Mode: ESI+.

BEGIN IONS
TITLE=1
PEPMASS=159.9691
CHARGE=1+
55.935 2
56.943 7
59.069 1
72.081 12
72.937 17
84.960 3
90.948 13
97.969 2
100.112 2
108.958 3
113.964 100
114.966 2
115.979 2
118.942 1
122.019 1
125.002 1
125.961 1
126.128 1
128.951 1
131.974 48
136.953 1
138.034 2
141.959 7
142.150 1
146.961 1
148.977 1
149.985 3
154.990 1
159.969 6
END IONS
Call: Reads as inorganic or metal-containing ion. RT = 0.3 min

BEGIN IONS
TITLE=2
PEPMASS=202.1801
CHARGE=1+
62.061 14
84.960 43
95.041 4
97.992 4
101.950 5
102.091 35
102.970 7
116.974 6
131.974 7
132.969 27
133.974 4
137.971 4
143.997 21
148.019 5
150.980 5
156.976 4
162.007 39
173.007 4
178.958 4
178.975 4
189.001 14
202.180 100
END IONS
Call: Ion formula probably C11H24NO2+. RT = 0.3 min

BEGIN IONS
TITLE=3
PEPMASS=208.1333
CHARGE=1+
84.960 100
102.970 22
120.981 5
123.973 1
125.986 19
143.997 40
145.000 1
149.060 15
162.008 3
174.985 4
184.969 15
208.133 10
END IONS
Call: Ion formula probably C12H18NO2+. Some main peaks are unassigned, so the spectrum may be mixed. RT = 0.3 min

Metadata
Acquired on: Q Exactive
Run type: blank
Study: SEED - Fpr1
MassIVE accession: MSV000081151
